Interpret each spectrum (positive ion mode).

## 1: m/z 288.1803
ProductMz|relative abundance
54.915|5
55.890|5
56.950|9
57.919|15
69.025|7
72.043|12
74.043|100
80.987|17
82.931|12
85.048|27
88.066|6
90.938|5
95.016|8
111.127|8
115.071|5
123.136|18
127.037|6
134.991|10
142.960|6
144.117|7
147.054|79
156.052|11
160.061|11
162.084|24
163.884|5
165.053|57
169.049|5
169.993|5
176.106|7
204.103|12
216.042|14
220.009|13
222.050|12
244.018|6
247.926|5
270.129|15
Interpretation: Unassigned. RT 517 s.

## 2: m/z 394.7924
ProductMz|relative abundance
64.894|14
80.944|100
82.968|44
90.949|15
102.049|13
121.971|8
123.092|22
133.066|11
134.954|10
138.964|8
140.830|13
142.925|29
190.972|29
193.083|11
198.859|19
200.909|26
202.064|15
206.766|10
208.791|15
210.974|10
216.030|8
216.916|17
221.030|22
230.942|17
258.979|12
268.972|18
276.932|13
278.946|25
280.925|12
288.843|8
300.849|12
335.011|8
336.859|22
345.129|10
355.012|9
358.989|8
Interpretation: Likely inorganic or metal-containing ion. Estimated probability 0.65. RT 517 s.

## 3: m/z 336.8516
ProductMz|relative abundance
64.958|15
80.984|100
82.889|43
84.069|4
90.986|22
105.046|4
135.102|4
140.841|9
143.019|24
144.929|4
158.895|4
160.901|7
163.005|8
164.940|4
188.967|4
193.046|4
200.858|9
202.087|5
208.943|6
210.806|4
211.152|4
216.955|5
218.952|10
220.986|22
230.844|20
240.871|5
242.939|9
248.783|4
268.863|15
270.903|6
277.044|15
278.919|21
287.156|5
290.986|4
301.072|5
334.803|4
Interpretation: Likely inorganic or metal-containing ion. Estimated probability 0.65. RT 515 s.

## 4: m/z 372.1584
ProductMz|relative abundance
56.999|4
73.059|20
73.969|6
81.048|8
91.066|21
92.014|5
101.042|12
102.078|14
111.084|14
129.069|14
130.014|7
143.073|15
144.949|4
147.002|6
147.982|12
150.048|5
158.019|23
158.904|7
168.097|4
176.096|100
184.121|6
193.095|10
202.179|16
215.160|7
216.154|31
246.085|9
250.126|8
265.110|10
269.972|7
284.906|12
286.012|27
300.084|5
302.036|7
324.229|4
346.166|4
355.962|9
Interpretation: Ion formula C19H23ClN5O+; adduct and structure open. This scan alone may not settle the call. RT 517 s.

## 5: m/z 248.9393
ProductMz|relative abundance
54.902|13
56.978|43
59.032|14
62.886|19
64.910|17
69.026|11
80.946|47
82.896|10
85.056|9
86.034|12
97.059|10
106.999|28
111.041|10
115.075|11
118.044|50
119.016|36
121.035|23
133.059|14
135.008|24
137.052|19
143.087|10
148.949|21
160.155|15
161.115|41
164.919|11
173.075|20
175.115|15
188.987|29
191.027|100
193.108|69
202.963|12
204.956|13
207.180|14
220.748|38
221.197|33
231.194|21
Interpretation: Unassigned. RT 516 s.

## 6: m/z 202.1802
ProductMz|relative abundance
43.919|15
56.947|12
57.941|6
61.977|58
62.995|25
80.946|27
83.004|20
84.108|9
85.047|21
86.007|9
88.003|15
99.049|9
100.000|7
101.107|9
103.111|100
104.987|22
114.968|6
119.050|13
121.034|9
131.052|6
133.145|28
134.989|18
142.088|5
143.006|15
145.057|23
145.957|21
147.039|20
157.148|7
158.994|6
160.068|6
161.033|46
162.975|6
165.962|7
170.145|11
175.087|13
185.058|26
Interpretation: Ion formula C11H24NO2+; adduct and structure open. Some main peaks are unassigned, so the spectrum may be mixed. RT 515 s.

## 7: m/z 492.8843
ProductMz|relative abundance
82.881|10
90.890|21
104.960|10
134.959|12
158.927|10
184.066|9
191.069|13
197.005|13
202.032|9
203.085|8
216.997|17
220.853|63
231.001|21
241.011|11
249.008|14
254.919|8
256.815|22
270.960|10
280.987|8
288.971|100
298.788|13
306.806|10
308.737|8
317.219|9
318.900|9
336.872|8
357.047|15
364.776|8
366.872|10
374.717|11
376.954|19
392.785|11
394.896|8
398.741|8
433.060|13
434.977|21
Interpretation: Likely inorganic or metal-containing ion. Estimated probability 0.65. RT 518 s.

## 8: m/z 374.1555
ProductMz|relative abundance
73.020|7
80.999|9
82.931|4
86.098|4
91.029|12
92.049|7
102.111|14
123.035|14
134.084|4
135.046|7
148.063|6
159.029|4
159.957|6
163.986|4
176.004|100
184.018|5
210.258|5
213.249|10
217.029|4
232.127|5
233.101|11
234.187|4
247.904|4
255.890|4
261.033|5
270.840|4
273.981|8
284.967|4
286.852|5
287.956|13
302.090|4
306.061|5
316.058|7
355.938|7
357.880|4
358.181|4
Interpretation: No confident match or formula. RT 517 s.

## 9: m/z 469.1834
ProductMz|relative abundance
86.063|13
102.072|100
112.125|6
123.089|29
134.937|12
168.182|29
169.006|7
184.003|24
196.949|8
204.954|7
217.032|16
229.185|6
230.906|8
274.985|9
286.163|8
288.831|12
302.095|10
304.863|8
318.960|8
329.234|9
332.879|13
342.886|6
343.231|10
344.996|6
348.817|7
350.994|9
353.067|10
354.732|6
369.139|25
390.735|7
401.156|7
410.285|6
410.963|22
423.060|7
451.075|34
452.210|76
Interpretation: Ion formula probably C24H30NaO8+. RT 516 s.

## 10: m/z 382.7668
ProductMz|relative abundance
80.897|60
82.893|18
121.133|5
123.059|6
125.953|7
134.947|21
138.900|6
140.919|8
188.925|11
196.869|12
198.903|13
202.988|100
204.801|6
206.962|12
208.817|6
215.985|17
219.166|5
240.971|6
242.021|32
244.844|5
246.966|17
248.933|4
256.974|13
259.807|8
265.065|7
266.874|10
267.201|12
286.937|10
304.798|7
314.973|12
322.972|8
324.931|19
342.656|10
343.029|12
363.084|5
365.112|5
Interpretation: Likely inorganic or metal-containing ion. Estimated probability 0.65. RT 517 s.

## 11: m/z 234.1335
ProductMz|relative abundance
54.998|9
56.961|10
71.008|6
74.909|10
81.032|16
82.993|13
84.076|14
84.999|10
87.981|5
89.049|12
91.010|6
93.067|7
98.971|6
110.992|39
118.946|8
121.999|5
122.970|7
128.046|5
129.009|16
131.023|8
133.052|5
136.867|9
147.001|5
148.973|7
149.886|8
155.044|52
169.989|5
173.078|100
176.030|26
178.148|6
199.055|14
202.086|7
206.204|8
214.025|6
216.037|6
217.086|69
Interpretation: Ion formula probably C10H20NO5+. Some main peaks are unassigned, so the spectrum may be mixed. RT 517 s.

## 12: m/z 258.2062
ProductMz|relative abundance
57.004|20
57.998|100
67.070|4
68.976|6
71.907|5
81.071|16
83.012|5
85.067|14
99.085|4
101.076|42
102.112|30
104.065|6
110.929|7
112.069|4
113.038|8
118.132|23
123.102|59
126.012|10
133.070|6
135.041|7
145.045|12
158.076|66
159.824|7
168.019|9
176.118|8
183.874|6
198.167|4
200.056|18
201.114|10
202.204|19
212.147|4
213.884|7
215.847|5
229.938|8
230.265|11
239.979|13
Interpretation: Ion formula probably C14H28NO3+. This scan alone may not settle the call. Some main peaks are unassigned, so the spectrum may be mixed. RT 517 s.

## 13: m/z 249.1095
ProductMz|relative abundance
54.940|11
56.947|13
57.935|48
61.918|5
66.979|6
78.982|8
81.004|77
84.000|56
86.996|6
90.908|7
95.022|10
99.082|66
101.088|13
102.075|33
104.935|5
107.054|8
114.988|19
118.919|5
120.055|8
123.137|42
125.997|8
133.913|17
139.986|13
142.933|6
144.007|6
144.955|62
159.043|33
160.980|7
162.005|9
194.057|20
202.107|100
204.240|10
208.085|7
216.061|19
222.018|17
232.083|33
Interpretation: Ion formula probably C12H18NaO4+. This scan alone may not settle the call. Some main peaks are unassigned, so the spectrum may be mixed. RT 515 s.

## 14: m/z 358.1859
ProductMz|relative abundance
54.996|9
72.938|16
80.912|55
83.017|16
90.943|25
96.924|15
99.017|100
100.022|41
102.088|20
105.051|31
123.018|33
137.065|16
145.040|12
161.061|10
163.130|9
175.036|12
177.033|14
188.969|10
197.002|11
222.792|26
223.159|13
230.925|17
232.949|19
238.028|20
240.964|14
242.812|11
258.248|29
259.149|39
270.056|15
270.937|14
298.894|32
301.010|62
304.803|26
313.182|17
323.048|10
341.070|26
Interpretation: Ion formula C17H28NO7+; adduct and structure open. This scan alone may not settle the call. Some main peaks are unassigned, so the spectrum may be mixed. RT 515 s.

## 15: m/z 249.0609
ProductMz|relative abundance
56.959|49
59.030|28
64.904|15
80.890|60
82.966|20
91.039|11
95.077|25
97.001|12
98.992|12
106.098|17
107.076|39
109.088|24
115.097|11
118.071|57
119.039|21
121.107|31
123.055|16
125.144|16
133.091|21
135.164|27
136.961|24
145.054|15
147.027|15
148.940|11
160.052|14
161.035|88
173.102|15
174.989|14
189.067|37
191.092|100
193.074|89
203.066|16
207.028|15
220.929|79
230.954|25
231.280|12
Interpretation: Unknown. RT 515 s.

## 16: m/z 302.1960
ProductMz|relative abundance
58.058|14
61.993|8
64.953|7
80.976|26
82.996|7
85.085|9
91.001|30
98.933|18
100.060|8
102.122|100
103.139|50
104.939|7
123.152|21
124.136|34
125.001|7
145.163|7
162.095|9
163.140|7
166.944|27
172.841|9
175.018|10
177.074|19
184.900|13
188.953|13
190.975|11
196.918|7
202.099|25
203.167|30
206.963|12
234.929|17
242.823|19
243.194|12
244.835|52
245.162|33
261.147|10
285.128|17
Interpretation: Ion formula probably C15H28NO5+. Some main peaks are unassigned, so the spectrum may be mixed. RT 515 s.

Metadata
Source: Homo sapiens
Acquired on: Orbitrap Eclipse
This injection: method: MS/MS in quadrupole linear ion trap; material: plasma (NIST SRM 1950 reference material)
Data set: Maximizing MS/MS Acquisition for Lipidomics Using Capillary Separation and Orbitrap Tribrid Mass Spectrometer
